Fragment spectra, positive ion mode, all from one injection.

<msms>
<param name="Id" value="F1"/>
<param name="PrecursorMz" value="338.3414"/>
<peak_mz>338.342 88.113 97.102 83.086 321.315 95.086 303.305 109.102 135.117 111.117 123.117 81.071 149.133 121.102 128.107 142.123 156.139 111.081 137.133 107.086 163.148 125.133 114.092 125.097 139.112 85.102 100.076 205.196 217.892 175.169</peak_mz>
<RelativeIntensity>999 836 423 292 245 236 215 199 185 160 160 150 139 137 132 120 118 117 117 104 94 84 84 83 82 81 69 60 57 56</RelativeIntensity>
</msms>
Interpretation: C22H44NO+; most likely C22H43NO as [M+H]+. No structure assigned. Observed at 929 s. Energy setting: 25.
Peaks:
81.071 = C6H9+
83.086 = C6H11+
85.102 = C6H13+
88.113 = C5H14N+
95.086 = C7H11+
97.102 = C7H13+
100.076 = C5H10NO+
107.086 = C8H11+
109.102 = C8H13+
111.081 = C7H11O+
111.117 = C8H15+
114.092 = C6H12NO+
121.102 = C9H13+
123.117 = C9H15+
125.097 = C8H13O+
125.133 = C9H17+
128.107 = C7H14NO+
135.117 = C10H15+
137.133 = C10H17+
139.112 = C9H15O+
142.123 = C8H16NO+
149.133 = C11H17+
156.139 = C9H18NO+
163.148 = C12H19+
303.305 = C22H39+ (loss of H2O + NH3)
338.342 = C22H44NO+ (precursor)

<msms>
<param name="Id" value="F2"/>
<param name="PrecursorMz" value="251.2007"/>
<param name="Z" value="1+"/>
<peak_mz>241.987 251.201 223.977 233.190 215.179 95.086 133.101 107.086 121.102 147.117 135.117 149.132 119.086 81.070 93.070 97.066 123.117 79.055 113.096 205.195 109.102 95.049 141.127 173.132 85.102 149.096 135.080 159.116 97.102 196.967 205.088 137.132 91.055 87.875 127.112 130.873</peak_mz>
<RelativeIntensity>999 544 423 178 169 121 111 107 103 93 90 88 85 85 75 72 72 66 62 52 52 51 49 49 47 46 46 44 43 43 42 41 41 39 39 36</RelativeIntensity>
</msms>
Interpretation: Composition C16H27O2+; not identified further. Observed at 919 s. Energy setting: 25.

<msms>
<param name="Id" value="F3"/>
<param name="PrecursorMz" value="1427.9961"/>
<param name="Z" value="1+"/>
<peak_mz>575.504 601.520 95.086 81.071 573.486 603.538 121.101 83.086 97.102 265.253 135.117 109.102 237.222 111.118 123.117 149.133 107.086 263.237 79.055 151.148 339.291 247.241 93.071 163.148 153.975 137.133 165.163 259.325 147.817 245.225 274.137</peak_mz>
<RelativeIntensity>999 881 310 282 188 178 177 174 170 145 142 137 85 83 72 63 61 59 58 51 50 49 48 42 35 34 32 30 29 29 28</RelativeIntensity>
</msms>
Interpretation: Composition C79H145O17P2+; not identified further. Much of the strong signal is not assigned to this ion. Observed at 930 s. Energy setting: 25.

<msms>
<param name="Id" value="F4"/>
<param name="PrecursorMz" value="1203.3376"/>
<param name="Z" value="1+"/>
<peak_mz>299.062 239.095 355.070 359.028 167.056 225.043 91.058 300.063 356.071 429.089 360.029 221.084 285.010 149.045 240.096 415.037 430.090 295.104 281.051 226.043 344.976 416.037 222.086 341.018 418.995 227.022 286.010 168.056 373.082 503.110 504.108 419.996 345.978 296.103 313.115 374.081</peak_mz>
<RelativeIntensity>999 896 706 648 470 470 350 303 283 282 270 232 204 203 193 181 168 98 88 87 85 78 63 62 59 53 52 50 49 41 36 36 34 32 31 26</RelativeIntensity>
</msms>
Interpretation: Likely siloxane background ion. Observed at 924 s. Energy setting: 25.

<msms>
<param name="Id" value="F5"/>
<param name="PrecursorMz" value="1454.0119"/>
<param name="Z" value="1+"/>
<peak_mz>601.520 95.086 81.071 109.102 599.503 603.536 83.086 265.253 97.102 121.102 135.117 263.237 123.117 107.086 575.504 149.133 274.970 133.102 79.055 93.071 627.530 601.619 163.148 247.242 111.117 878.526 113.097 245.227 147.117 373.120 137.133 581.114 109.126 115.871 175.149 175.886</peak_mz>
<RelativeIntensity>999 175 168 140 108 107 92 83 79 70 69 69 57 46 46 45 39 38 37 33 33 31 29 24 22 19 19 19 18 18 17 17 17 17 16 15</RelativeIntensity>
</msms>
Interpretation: Composition C81H147O17P2+; not identified further. Much of the strong signal is not assigned to this ion. Observed at 933 s. Energy setting: 25.

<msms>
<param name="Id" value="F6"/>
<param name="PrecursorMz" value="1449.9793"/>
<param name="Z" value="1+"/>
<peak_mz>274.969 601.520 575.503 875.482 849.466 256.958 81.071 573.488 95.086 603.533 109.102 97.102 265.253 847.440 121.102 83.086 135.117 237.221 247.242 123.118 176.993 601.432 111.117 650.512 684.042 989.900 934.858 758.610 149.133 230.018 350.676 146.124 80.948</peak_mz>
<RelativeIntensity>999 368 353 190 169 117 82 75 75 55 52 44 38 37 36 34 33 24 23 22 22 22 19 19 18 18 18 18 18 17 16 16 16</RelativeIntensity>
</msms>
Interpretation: Best ion formula, uncertain: C79H144NaO17P2+. Observed at 931 s. Energy setting: 25.

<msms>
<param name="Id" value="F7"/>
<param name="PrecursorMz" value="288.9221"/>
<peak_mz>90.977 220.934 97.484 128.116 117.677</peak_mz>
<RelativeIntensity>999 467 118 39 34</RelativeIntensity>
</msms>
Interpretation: Likely inorganic or metal-containing ion. A better scan would help confirm this. Observed at 920 s. Energy setting: 25.

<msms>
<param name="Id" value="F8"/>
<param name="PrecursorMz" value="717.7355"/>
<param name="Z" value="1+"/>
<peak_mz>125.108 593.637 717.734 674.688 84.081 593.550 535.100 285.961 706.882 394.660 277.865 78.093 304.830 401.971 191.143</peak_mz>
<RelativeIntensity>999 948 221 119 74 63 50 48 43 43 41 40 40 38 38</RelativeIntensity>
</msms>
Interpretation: Small ions: 125.108 C7H13N2+, 84.081 C5H10N+. Ranked ion formulas (unconfirmed): C46H93N4O+, score 0.17. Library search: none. Observed at 920 s. Energy setting: 25.

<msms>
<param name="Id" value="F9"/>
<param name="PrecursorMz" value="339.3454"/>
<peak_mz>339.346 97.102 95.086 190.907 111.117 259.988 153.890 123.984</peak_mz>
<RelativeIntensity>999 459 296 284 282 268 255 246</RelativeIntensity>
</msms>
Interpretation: Composition C22H44NO+; not identified further. The selected precursor is its M+1 isotope peak. Observed at 922 s. Energy setting: 25.

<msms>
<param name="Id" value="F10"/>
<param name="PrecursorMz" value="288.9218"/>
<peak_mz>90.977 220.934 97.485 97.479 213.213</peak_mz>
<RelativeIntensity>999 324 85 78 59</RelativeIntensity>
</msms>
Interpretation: Likely inorganic or metal-containing ion. A better scan would help confirm this. Observed at 929 s. Energy setting: 25.

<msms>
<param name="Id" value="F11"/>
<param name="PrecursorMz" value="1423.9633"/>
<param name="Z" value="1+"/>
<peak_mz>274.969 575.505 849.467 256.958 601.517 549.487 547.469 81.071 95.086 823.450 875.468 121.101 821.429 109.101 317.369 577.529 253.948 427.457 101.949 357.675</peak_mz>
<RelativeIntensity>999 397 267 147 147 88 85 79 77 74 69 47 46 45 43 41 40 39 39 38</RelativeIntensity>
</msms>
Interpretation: A weak lead: CL 68:4, C77H142O17P2, [M+Na]+. Another ion of the same compound would help confirm this. Observed at 931 s. Energy setting: 25.
Peaks:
81.071 = C6H9+
95.086 = C7H11+
109.101 = C8H13+
121.101 = C9H13+

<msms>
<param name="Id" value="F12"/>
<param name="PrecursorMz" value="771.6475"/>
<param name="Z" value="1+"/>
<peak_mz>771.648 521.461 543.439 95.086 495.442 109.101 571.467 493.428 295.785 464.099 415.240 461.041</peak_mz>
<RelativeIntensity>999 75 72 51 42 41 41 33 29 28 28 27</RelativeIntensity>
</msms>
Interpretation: C47H88NaO6+; most likely C47H88O6 as [M+Na]+. No structure assigned. Observed at 929 s. Energy setting: 25.
Peaks:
95.086 = C7H11+
109.101 = C8H13+
493.428 = C31H57O4+
521.461 = C33H61O4+
543.439 = C33H60NaO4+
771.648 = C47H88NaO6+ (precursor)

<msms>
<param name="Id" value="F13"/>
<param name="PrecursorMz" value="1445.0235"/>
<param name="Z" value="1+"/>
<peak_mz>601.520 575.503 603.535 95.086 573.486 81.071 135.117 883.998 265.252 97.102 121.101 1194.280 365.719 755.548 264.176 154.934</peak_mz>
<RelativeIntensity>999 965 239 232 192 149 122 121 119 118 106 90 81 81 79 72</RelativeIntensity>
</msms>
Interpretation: Composition C79H148NO17P2+; not identified further. Much of the strong signal is not assigned to this ion. Observed at 931 s. Energy setting: 25.

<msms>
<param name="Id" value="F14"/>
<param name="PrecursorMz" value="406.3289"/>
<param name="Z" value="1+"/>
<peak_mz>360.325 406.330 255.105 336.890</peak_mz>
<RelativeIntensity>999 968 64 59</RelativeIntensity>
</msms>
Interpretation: Best ion formula, uncertain: C23H45NNaO3+. Observed at 928 s. Energy setting: 25.
Peaks:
360.325 = C22H43NNaO+ (loss of CH2O2)
406.330 = C23H45NNaO3+ (precursor)
Ranked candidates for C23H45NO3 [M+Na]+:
Serinolamide A, CCCCCCCCCCCCCC=CCCC(=O)N(C)C(CO)COC (0.13)
something else (0.87)

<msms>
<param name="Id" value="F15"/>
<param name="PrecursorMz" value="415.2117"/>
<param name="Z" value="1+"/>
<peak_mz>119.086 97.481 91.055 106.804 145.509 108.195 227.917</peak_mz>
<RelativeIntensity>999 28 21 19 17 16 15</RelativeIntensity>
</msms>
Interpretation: Best ion formula, uncertain: C24H31O6+. Observed at 932 s. Energy setting: 25.
Peaks:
119.086 = C9H11+
Ranked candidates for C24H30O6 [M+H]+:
CCc1ccc(C2OC3COC(c4ccc(CC)cc4)OC3C(C(O)CO)O2)cc1 (0.30)
Dimethyldibenzylidene sorbitol, Cc1ccc(C2OC3COC(c4ccc(C)c(C)c4)OC3C(C(O)CO)O2)cc1C (0.08)
something else (0.62)

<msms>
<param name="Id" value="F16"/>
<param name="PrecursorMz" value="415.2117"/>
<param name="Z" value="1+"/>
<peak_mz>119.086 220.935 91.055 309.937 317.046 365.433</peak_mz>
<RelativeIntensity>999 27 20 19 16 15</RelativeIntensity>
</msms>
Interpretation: Best ion formula, uncertain: C24H31O6+. Observed at 925 s. Energy setting: 25.
Peaks:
119.086 = C9H11+
Ranked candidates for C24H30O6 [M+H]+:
CCc1ccc(C2OC3COC(c4ccc(CC)cc4)OC3C(C(O)CO)O2)cc1 (0.11)
Dimethyldibenzylidene sorbitol, Cc1ccc(C2OC3COC(c4ccc(C)c(C)c4)OC3C(C(O)CO)O2)cc1C (0.07)
something else (0.82)

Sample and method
Organism or sample type: Homo sapiens
Instrument: Thermo Q Exactive Orbitrap
Strain: RCC4
Material: renal cancer cells
Medium: DMEM with 10% fetal bovine serum
Genotype: STBD1 knockdown (shSTBD1)
Extract: methanol-chloroform lipid extraction
Method: positive ion mode
Dataset: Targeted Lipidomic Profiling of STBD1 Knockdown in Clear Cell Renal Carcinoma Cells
